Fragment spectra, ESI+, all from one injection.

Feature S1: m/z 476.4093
50.0317 6
51.0148 5
57.0701 7 C4H9+
78.0987 7
82.9949 8
91.9254 11
167.0699 100 C9H11O3+
172.2020 7
207.1014 14 C12H15O3+
244.0927 9
431.3522 45 C28H47O3+ (loss of C2H7N)
432.3525 9
-> Best ion formula, uncertain: C30H54NO3+. Elutes at 11.1 min.

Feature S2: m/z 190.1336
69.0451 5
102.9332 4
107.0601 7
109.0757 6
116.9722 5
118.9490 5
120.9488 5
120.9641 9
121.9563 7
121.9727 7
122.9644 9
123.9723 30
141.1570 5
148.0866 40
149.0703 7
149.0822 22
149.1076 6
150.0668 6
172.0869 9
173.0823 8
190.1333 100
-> Precursor loses C3H6 to 148.0866. Low-mass fragments fit 149.1076 C9H13N2+, 148.0866 C8H10N3+, 109.0757 C6H9N2+, 107.0601 C6H7N2+, 69.0451 C3H5N2+. Elutes at 10.6 min.

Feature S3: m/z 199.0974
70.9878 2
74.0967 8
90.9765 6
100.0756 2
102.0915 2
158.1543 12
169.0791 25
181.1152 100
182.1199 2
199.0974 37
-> Not annotated. Elutes at 10.8 min.

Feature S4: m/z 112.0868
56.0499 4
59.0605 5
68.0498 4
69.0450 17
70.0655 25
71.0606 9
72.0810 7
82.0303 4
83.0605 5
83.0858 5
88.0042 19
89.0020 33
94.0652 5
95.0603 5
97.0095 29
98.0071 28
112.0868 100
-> Best ion formula, uncertain: C5H10N3+. The call may need more than this one scan. Elutes at 10.9 min.

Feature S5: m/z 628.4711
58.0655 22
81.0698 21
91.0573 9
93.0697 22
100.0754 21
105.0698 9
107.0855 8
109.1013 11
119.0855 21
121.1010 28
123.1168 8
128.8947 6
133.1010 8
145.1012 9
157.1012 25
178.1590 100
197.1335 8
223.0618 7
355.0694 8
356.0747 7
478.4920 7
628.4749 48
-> Low-mass fragments fit 157.1012 C12H13+, 145.1012 C11H13+, 133.1010 C10H13+, 123.1168 C9H15+, 121.1010 C9H13+, 119.0855 C9H11+, 109.1013 C8H13+, 107.0855 C8H11+, 105.0698 C8H9+, 100.0754 C5H10NO+, 93.0697 C7H9+, 81.0698 C6H9+, 58.0655 C3H8N+. Ranked ion formulas (unconfirmed): C34H66N3O5S+ (score 0.49, explains 86%); C42H62NO3+ (score 0.38, explains 82%). Elutes at 10.6 min.

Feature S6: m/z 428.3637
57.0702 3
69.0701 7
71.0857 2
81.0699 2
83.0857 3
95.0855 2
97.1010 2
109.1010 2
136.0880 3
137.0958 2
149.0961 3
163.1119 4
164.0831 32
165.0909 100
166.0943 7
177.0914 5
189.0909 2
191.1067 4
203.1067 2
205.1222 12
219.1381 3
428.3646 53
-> Low-mass fragments fit 69.0701 C5H9+. Ranked ion formulas (unconfirmed): C25H51NO2P+ (score 0.10, explains 94%). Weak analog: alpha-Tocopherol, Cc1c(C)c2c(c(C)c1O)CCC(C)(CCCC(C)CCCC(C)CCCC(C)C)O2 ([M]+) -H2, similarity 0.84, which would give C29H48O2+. Elutes at 11.0 min.

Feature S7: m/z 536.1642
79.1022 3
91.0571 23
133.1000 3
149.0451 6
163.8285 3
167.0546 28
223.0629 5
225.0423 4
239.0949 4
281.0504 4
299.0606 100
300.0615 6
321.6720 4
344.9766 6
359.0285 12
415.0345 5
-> Reads as siloxane background ion. Elutes at 11.2 min.

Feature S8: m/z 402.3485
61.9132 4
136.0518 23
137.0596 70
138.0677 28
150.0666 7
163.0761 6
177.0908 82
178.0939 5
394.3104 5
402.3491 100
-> Ranked ion formulas (unconfirmed): C23H49NO2P+ (score 0.10, explains 76%). Elutes at 10.9 min.

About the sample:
Organism or sample type: Homo sapiens
Mass spectrometer: Q Exactive
Dose: dilution factor 1
Method: C18 Polar column, Q Exactive, LC-MS/MS
Extract: 80% ethanol
Material: serum (NIST SRM 1950)
Dataset: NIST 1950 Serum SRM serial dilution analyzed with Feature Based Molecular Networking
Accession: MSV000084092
